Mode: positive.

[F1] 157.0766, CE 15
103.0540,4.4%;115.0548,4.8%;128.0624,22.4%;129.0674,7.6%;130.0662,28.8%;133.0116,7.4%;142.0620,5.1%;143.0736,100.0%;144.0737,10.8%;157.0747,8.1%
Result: Mass differences fit HCN to 130.0662. Likely formula C10H8N2 ([M+H]+, ion C10H9N2+). Observed at 141 s.

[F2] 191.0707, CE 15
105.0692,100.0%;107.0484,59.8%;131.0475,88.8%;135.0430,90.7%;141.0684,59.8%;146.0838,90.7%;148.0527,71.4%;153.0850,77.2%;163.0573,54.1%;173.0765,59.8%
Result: Tentative composition C11H11O3+. Some main peaks are unassigned, so the spectrum may be mixed. Observed at 179 s.

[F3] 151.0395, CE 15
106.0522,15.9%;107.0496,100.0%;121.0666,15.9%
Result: Mass differences fit CO2 to 107.0496. Tentative composition C8H7O3+. The spectrum may be mixed. Observed at 199 s.
Candidates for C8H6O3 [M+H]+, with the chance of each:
  9% buta-2,3-dienoyl buta-2,3-dienoate, C=C=CC(=O)OC(=O)C=C=C
  3% 3H-1,2-benzodioxin-5-one, O=C1C=CC=C2OOCC=C12
  88% other

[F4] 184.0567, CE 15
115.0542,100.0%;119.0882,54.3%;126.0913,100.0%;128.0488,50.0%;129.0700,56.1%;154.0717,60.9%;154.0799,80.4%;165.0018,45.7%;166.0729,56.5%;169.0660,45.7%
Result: Formula: undetermined. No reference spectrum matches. Observed at 287 s.

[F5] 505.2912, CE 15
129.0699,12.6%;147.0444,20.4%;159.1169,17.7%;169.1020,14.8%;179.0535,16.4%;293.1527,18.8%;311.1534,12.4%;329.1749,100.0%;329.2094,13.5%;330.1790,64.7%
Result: Small ions: 169.1020 C13H13+, 159.1169 C12H15+, 129.0699 C10H9+. Formula: undetermined. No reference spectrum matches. The spectrum may be mixed. Observed at 366 s.

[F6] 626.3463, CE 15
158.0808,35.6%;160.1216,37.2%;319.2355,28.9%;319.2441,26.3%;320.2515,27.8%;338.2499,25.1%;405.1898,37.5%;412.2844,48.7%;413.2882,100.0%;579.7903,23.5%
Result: Formula: undetermined. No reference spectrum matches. Observed at 379 s.

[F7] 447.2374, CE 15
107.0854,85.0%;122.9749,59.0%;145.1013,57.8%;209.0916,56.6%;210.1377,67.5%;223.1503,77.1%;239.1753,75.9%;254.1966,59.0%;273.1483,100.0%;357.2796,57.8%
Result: Tentative composition C25H35O7+. This scan alone may not settle the call. Some main peaks are unassigned, so the spectrum may be mixed. Observed at 388 s.

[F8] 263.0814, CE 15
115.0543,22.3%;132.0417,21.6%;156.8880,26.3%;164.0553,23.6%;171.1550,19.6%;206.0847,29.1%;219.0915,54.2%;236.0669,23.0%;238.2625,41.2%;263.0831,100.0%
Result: Mass differences fit CO2 to 219.0915. Small ions: 115.0543 C9H7+. Formula: undetermined. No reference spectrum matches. Observed at 455 s.

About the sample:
Acquired on: Waters SYNAPT G2-S
